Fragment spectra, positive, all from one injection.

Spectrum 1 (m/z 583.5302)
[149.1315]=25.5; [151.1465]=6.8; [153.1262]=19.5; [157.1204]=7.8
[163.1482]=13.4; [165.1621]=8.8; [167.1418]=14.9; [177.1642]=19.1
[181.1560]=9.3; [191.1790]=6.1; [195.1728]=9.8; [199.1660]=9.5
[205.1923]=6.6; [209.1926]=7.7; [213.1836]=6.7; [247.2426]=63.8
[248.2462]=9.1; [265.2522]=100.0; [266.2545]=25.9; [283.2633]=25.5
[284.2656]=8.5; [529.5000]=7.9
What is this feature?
Likely formula C36H70O5 ([M+H]+, ion C36H71O5+). A better scan would help confirm this. Observed at 417 s.
Peaks:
  153.1262 C10H17O+
  163.1482 C12H19+
  167.1418 C11H19O+
  177.1642 C13H21+
  191.1790 C14H23+
  213.1836 C13H25O2+
  247.2426 C18H31+
  265.2522 C18H33O+
  283.2633 C18H35O2+
Chance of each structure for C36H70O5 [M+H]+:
  12-(12-hydroxyoctadecanoyloxy)octadecanoic acid, CCCCCCC(O)CCCCCCCCCCC(=O)OC(CCCCCC)CCCCCCCCCCC(=O)O: 0.22
  2-(12-hydroxyoctadecanoyloxy)octadecanoic acid, CCCCCCCCCCCCCCCCC(OC(=O)CCCCCCCCCCC(O)CCCCCC)C(=O)O: 0.06
  12-(7-hydroxyoctadecanoyloxy)octadecanoic acid, CCCCCCCCCCCC(O)CCCCCC(=O)OC(CCCCCC)CCCCCCCCCCC(=O)O: 0.05
  2-(18-hydroxyoctadecanoyloxy)octadecanoic acid, CCCCCCCCCCCCCCCCC(OC(=O)CCCCCCCCCCCCCCCCCO)C(=O)O: 0.03
  something else: 0.64

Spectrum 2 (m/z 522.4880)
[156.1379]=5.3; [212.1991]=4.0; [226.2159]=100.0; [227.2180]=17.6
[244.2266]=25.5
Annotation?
Ion formula probably C33H64NO3+. Observed at 425 s.
Peaks:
  156.1379 C9H18NO+
  226.2159 C14H28NO+
  244.2266 C14H30NO2+

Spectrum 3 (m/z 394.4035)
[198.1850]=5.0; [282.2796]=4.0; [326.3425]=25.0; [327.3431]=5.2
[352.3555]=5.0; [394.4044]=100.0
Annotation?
Ion formula probably C26H52NO+. Observed at 425 s.
Peaks:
  198.1850 C12H24NO+
  282.2796 C18H36NO+
  326.3425 C21H44NO+ loss of C5H8
  352.3555 C23H46NO+ loss of C3H6
  394.4044 C26H52NO+ precursor
Chance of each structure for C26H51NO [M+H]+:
  N-octyloctadec-9-enamide, CCCCCCCCC=CCCCCCCCC(=O)NCCCCCCCC: 0.26
  something else: 0.74

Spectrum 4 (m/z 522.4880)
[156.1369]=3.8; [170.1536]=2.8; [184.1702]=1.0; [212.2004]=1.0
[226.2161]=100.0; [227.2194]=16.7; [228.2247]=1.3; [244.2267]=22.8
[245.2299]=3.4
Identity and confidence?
Ion formula probably C33H64NO3+. Observed at 432 s.
Peaks:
  226.2161 C14H28NO+
  244.2267 C14H30NO2+

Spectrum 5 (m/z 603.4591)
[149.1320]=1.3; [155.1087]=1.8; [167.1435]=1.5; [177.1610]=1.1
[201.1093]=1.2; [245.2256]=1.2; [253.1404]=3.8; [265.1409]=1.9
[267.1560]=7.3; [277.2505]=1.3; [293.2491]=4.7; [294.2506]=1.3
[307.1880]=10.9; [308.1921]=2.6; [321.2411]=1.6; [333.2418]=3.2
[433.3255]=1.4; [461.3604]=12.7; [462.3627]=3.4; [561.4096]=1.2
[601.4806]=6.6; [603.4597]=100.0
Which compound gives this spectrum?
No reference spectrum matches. Formula: undetermined. Low-mass fragments fit 167.1435 C11H19O+. Observed at 433 s.

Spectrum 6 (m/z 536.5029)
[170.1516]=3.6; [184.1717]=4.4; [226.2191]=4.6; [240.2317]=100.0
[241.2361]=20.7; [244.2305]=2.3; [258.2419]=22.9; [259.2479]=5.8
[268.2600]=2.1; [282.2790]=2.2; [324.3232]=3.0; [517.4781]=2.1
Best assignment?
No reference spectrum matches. Candidate ion formulas, none certain: C34H66NO3+ (46% of fragment height). Observed at 438 s.

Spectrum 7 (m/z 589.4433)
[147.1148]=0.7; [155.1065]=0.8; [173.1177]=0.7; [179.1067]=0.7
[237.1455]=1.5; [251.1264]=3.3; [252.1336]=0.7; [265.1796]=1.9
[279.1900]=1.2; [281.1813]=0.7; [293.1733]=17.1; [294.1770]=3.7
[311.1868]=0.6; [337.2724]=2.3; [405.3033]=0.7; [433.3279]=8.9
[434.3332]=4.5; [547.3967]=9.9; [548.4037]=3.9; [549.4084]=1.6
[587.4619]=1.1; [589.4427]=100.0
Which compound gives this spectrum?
Likely formula C34H62O6 ([M+Na]+, ion C34H62NaO6+). A better scan would help confirm this. Observed at 445 s.
Peaks:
  155.1065 C9H15O2+
  173.1177 C9H17O3+
  179.1067 C11H15O2+
  237.1455 C12H22NaO3+
  251.1264 C14H19O4+
  265.1796 C16H25O3+
  293.1733 C17H25O4+
  337.2724 C21H37O3+
  433.3279 C25H46NaO4+
  547.3967 C31H56NaO6+ loss of C3H6
  589.4427 C34H62NaO6+ precursor

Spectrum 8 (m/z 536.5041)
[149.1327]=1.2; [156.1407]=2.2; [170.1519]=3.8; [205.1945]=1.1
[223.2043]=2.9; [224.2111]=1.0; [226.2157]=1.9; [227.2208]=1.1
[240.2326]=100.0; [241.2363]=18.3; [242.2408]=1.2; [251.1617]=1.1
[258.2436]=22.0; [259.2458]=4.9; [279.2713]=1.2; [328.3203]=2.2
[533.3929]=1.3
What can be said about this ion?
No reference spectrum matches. Candidate ion formulas, none certain: C34H66NO3+ (44% of fragment height). The first would be C34H65NO3 as [M+H]+. Observed at 446 s.

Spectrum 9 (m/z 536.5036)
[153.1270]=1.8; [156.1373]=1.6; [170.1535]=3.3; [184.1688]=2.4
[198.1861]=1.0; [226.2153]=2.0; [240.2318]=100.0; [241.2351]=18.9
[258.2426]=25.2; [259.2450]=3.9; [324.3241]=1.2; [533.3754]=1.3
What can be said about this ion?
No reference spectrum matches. Candidate ion formulas, none certain: C34H66NO3+ (73% of fragment height). The first would be C34H65NO3 as [M+H]+. Assuming C34H66NO3+: main product ions: 258.2426 C15H32NO2+, 240.2318 C15H30NO+. Observed at 447 s.

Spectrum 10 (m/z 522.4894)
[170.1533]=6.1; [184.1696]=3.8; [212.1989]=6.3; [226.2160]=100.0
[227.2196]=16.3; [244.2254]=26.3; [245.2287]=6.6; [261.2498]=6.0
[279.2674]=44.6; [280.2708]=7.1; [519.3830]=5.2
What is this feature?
Ion formula probably C33H64NO3+. Observed at 469 s.
Peaks:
  170.1533 C10H20NO+
  226.2160 C14H28NO+
  279.2674 C19H35O+

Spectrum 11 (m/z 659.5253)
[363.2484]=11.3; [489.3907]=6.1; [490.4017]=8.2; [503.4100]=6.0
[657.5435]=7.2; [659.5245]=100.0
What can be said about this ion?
Ion formula probably C41H71O6+. Observed at 490 s.
Peaks:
  489.3907 C31H53O4+
  490.4017 C31H54O4+•
  503.4100 C32H55O4+
  659.5245 C41H71O6+ precursor

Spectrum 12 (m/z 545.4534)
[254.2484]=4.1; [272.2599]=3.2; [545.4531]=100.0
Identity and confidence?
Ion formula probably C33H62NaO4+. Another ion of the same compound would help confirm this. Observed at 497 s.

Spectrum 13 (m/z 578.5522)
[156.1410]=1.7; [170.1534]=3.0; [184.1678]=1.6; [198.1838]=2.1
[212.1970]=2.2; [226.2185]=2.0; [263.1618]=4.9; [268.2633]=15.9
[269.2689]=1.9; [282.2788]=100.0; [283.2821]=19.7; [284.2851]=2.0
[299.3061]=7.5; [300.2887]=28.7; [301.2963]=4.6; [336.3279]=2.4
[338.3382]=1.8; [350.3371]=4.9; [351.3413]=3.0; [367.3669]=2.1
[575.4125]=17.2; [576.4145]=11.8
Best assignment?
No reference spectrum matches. Candidate ion formulas, none certain: C37H72NO3+ (42% of fragment height). The first would be C37H71NO3 as [M+H]+. Assuming C37H72NO3+: fragments: 300.2887 C18H38NO2+, 282.2788 C18H36NO+, 268.2633 C17H34NO+. Observed at 498 s.

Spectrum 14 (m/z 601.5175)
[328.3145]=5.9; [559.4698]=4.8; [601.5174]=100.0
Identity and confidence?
Composition C37H70NaO4+; not identified further. Another ion of the same compound would help confirm this. Observed at 556 s.

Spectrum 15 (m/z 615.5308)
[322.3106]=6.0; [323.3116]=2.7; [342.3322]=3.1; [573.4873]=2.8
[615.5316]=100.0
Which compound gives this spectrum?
Composition C38H72NaO4+; not identified further. Another ion of the same compound would help confirm this. Observed at 583 s.

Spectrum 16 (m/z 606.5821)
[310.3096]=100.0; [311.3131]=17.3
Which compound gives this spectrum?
Ion formula probably C39H76NO3+. Likely class: Sphingolipids. Observed at 593 s.
Peaks:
  310.3096 C20H40NO+

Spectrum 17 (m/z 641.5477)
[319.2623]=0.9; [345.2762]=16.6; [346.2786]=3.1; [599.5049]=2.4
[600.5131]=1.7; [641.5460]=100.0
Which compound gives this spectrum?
Tentatively Ricinoleic acid-C22:1, CCCCCCCCC=CCCCCCCCCCCCC(=O)OC(CC=CCCCCCCCC(=O)O)CCCCCC or a related isomer (C40H74O4, [M+Na]+). Another ion of the same compound would help confirm this. Observed at 597 s.
Peaks:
  319.2623 C21H35O2+
  345.2762 C21H38NaO2+
  641.5460 C40H74NaO4+ precursor

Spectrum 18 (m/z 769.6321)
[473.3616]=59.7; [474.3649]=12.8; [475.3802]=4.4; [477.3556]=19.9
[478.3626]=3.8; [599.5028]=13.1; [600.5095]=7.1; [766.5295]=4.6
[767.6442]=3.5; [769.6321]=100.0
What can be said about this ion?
Ion formula probably C49H85O6+. Observed at 607 s.
Peaks:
  473.3616 C30H49O4+
  477.3556 C29H49O5+
  599.5028 C39H67O4+
  600.5095 C39H68O4+•
  769.6321 C49H85O6+ precursor

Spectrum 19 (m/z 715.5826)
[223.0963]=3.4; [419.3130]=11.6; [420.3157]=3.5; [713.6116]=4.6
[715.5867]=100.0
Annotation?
Ion formula probably C43H80NaO6+. Observed at 613 s.
Peaks:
  223.0963 C12H15O4+
  715.5867 C43H80NaO6+ precursor

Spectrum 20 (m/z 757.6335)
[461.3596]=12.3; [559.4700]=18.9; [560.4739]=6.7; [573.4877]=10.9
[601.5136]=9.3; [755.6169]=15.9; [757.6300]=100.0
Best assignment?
Likely formula C46H86O6 ([M+Na]+, ion C46H86NaO6+). Likely class: Glycerolipids. Observed at 613 s.
Peaks:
  573.4877 C37H65O4+
  601.5136 C37H70NaO4+
  757.6300 C46H86NaO6+ precursor

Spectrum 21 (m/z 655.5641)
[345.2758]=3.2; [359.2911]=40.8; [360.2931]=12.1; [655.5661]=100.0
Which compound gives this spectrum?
Composition C43H75O4+; not identified further. A better scan would help confirm this. Observed at 633 s.

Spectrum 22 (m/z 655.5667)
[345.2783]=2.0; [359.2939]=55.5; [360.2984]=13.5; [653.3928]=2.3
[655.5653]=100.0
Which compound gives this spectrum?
Composition C43H75O4+; not identified further. Likely class: Steroids and steroid derivatives. A better scan would help confirm this. Observed at 635 s.
Peaks:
  359.2939 C24H39O2+
  655.5653 C43H75O4+ precursor

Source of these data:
Mass spectrometer: maXis
Material: synthetic acyl ester mixture with fatty acid C19:1
Method: LC-MS/MS, maXis Q-ToF, positive mode
Run type: standard
Data set: Synthetic mixtures of acyl esters
